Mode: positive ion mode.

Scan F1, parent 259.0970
strong (>30%): 259.097 [C15H15O4+ (precursor)]
medium (5-30%): 205.050 [C11H9O4+ (C4H6 lost)] 227.072 [C14H11O3+ (CH4O lost)] 229.051 [C13H9O4+ (C2H6 lost)] 252.951
weak (<5%): 121.058 149.099 161.060 [C10H9O2+ (C5H6O2 lost)] 171.078 172.073 174.033 177.053 [C10H9O3+ (C5H6O lost)] 189.055 [C11H9O3+ (C4H6O lost)] 189.092 [C12H13O2+ (C3H2O2 lost)] 190.063 198.923 201.054 [C12H9O3+ (C3H6O lost)] 202.027 203.035 [C11H7O4+ (C4H8 lost)] 203.079 213.050 217.052 217.089 223.061 226.030 226.065 230.061 231.110 234.945 235.008 235.958 237.089 241.081 243.064 [C14H11O4+ (CH4 lost)] 244.071 245.070
Assignment: Likely formula C15H14O4 ([M+H]+, ion C15H15O4+). (p = 0.86). Observed at 3.1 min.
Structure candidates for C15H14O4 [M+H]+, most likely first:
- Xanthoxyletin, COc1c2c(cc3oc(=O)ccc13)OC(C)(C)C=C2, p=0.24
- 5-Methoxyseselin, COc1cc2c(c3oc(=O)ccc13)C=CC(C)(C)O2, p=0.07
- something else, p=0.69

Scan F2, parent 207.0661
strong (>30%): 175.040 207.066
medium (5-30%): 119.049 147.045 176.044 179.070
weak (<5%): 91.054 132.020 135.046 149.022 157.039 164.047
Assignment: Ion formula C11H11O4+; adduct and structure open. Observed at 2.7 min.

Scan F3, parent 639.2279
strong (>30%): 219.102 [C13H15O3+]
medium (5-30%): 189.091 [C12H13O2+] 220.108 237.113 [C13H17O4+]
weak (<5%): 238.120
Assignment: Likely formula C30H38O15 ([M+H]+, ion C30H39O15+). Class: Lignan glycosides. (p = 0.82). Observed at 2.8 min.

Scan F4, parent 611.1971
strong (>30%): 301.072 [C16H13O6+]
medium (5-30%): 286.048 302.076 303.085 [C16H15O6+] 463.124 [C22H23O11+] 464.128 609.182
weak (<5%): 465.136 [C22H25O11+]
Assignment: Likely Hesperidin, COc1ccc(C2CC(=O)c3c(O)cc(OC4OC(COC5OC(C)C(O)C(O)C5O)C(O)C(O)C4O)cc3O2)cc1O or a close isomer (C28H34O15, [M+H]+). Class: Flavonoids. (p = 0.82). Observed at 2.8 min.
Structure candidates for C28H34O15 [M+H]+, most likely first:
- Hesperidin, COc1ccc(C2CC(=O)c3c(O)cc(OC4OC(COC5OC(C)C(O)C(O)C5O)C(O)C(O)C4O)cc3O2)cc1O, p=0.35
- Neohesperidin, COc1ccc(C2CC(=O)c3c(O)cc(OC4OC(CO)C(O)C(O)C4OC4OC(C)C(O)C(O)C4O)cc3O2)cc1O, p=0.04
- Clematin, COc1cc(C2CC(=O)c3c(O)cc(OC4OC(COC5OC(C)C(O)C(O)C5O)C(O)C(O)C4O)cc3O2)ccc1O, p=0.04
- COc1ccc(C=CC(=O)c2c(O)cc(OC3OC(CO)C(O)C(O)C3OC3OC(C)C(O)C(O)C3O)cc2O)cc1O, p=0.04
- something else, p=0.53

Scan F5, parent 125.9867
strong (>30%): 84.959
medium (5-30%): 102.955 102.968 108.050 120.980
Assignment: Best ion formula, uncertain: C3H6Cl2N+. This scan alone may not settle the call. Much of the strong signal is not assigned to this ion. Observed at 3.1 min.

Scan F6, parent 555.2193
strong (>30%): 555.217 [C28H36NaO10+ (precursor)]
medium (5-30%): 233.080 273.143 [C15H22NaO3+] 282.160 305.081 345.150 [C14H26NaO8+] 381.166 441.191 511.236 537.210 [C28H34NaO9+ (H2O lost)]
weak (<5%): 123.080 [C8H11O+] 151.038 [C8H7O3+] 187.110 191.142 [C13H19O+] 203.083 247.123 257.051 [C7H13O10+] 280.092 326.958 341.944 353.199 367.107 381.217 [C26H30NaO+] 384.011 414.207 415.194 421.496 427.219 442.194 470.197 489.674 506.168 507.073 512.221 529.233 553.264
Assignment: Best ion formula, uncertain: C28H36NaO10+. This scan alone may not settle the call. (p = 0.82). Observed at 3.5 min.

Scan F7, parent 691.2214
strong (>30%): 605.187 691.220 [C31H40NaO16+ (precursor)]
medium (5-30%): 175.039 [C10H7O3+] 180.075 207.063 408.106 473.144 587.181 588.180 606.190 607.193
weak (<5%): 133.029 [C8H5O2+] 149.065 163.079 179.073 191.075 205.047 [C9H10NaO4+] 299.089 322.173 390.088 407.094 409.106 [C17H22NaO10+] 410.109 439.042 471.164 472.155 474.159 489.110 545.155 565.155 565.186 565.645 566.645 575.134 [C25H28NaO14+] 616.162 688.280
Assignment: Best ion formula, uncertain: C31H40NaO16+. (p = 0.63). Observed at 3.1 min.

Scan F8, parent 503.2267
strong (>30%): 459.234 [C26H35O7+ (CO2 lost)] 503.229 [C27H35O9+ (precursor)]
medium (5-30%): 95.050 [C6H7O+] 161.060 [C10H9O2+] 175.110 [C12H15O+] 177.054 [C10H9O3+] 189.069 [C15H9+] 199.072 218.092 229.093 [C7H17O8+] 239.108 [C16H15O2+] 259.098 [C15H15O4+] 325.142 [C20H21O4+] 327.196 [C21H27O3+] 335.166 [C22H23O3+] 337.179 [C22H25O3+] 365.179 [C16H29O9+] 369.124 369.168 [C22H25O5+] 383.187 [C23H27O5+] 384.192 401.195 [C23H29O6+] 409.171 411.221 423.219 [C26H31O5+ (CH4O4 lost)] 427.191 441.229 [C26H33O6+ (CH2O3 lost)] 442.232 453.197 457.218 [C26H33O7+ (CH2O2 lost)] 458.233 460.246 467.200 485.209 487.206 493.185
Assignment: Best ion formula, uncertain: C27H35O9+. This scan alone may not settle the call. (p = 0.78). Observed at 3.3 min.
Structure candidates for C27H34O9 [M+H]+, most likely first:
- Isocyclocalamin, COC(=O)CC1OC(C)(C)C2C(O)C(=O)C3(C)C(CCC4(C)C(c5ccoc5)OC(=O)C5OC543)C12C, p=0.09
- Cyclocalamin, COC(=O)CC1OC(C)(C)C2C(=O)C(O)C3(C)C(CCC4(C)C(c5ccoc5)OC(=O)C5OC543)C12C, p=0.08
- COC(=O)CC1OC(C)(C)C2CC(=O)C3(C)C(CCC4(C)C(c5ccoc5)OC(=O)C5OC543)C12CO, p=0.05
- COC(=O)CC1OC(C)(C)C2CC(=O)C3(C)C(C(O)CC4(C)C(c5ccoc5)OC(=O)C5OC543)C12C, p=0.04
- something else, p=0.74

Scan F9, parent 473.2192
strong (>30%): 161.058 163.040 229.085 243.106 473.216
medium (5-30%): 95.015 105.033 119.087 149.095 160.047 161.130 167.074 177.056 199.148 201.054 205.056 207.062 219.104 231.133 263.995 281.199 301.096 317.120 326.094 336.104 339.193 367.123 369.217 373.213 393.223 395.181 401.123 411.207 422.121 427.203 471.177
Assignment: Ion formula C26H33O8+; adduct and structure open. This scan alone may not settle the call. Much of the strong signal is not assigned to this ion. Observed at 3.0 min.

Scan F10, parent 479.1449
strong (>30%): 251.070 269.078
medium (5-30%): 146.038 147.044 [C9H7O2+] 175.045 252.073 269.039 270.087 347.082 361.091
weak (<5%): 275.078 296.059 303.057 311.878 317.065 380.461 409.676 458.142
Assignment: Ion formula C28H24NaO6+; adduct and structure open. This scan alone may not settle the call. (p = 0.96). Observed at 2.9 min.

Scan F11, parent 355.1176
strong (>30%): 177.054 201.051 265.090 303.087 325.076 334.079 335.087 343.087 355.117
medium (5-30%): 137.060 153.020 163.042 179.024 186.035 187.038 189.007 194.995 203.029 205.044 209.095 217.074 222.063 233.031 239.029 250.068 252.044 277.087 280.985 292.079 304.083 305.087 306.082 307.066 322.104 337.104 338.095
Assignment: Best ion formula, uncertain: C20H19O6+. This scan alone may not settle the call. Much of the strong signal is not assigned to this ion. Observed at 2.7 min.

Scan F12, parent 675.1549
strong (>30%): 675.156 [C29H32NaO17+ (precursor)]
medium (5-30%): 207.063 329.089 347.075 353.029
weak (<5%): 177.053 185.043 193.204 202.045 239.119 245.112 267.083 [C11H16NaO6+] 299.083 300.041 321.093 330.090 331.093 346.256 348.080 349.143 354.032 359.152 407.063 439.062 444.128 496.120 510.442 515.143 [C22H27O14+] 549.749 565.092 573.050 [C23H18NaO16+] 577.060 607.101 613.170 617.066 627.336
Assignment: Best ion formula, uncertain: C29H32NaO17+. (p = 0.59). Observed at 2.9 min.

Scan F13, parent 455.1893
strong (>30%): 369.152 455.190 [C20H32NaO10+ (precursor)]
medium (5-30%): 229.086 [C14H13O3+] 351.146 [C18H23O7+] 370.152
weak (<5%): 260.026 281.803 285.047 299.106 309.132 348.245 368.887 370.887 379.197 [C17H31O9+ (C3HNaO lost)] 434.097 453.157
Assignment: Likely formula C20H32O10 ([M+Na]+, ion C20H32NaO10+). This scan alone may not settle the call. (p = 0.76). Observed at 3.1 min.

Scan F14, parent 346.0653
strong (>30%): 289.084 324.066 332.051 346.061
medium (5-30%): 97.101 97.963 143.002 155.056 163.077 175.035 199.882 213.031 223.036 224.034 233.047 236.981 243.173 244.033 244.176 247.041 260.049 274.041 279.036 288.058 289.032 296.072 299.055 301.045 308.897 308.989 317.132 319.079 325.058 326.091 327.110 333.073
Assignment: Mass differences fit CH3NO to 301.045. Fragments with one fitting formula: 97.101 C7H13+. Observed at 2.9 min.

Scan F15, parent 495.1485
strong (>30%): 409.112 495.148 [C21H28NaO12+ (precursor)]
medium (5-30%): 175.040 207.066 [C11H11O4+] 208.070 410.115
weak (<5%): 147.044 [C9H7O2+] 177.055 [C10H9O3+] 247.096 [C14H15O4+] 349.098 391.104 [C19H19O9+] 440.114
Assignment: Likely COc1cc(C=CC(=O)OCC2OC(OC(C)(C)C(=O)O)C(O)C(O)C2O)cc(OC)c1O or a close isomer (C21H28O12, [M+Na]+). Class: Cinnamic acids and derivatives. (p = 0.72). Observed at 2.8 min.
Structure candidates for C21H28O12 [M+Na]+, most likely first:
- COc1cc(C=CC(=O)OCC2OC(OC(C)(C)C(=O)O)C(O)C(O)C2O)cc(OC)c1O, p=0.72
- something else, p=0.28

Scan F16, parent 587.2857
strong (>30%): 502.202 587.289 [C33H39N4O6+ (precursor)]
medium (5-30%): 120.081 [C8H10N+] 130.066 [C9H8N+] 146.065 164.067 [C4H10N3O4+] 165.056 [C9H9O3+] 167.090 177.056 188.144 [C13H18N+] 191.080 [C10H11N2O2+] 228.108 236.108 [C16H14NO+] 266.119 [C17H16NO2+] 270.110 293.135 321.123 [C19H17N2O3+] 408.696 409.073 417.180 [C25H25N2O4+] 474.203 475.195 [C26H27N4O5+] 503.200 504.212 559.290 [C32H39N4O5+ (CO lost)] 570.260 [C33H36N3O6+ (NH3 lost)] 585.125 585.206
weak (<5%): 222.044 229.080 [C9H13N2O5+] 231.021 242.122 330.968 356.144 429.174 [C21H25N4O6+] 579.639
Assignment: Likely formula C33H38N4O6 ([M+H]+, ion C33H39N4O6+). This scan alone may not settle the call. (p = 0.72). Observed at 3.0 min.

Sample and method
Organism: Citrus sinensis
Acquired on: maXis 4G
Preparation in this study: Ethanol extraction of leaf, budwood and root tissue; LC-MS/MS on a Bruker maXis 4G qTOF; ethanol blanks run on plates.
Setting: orchard grove
Strain: Hamlin scion
Disease rating: 1
Genotype: rootstock Swingle
Material: Budwood
Extract: ethanol
Title: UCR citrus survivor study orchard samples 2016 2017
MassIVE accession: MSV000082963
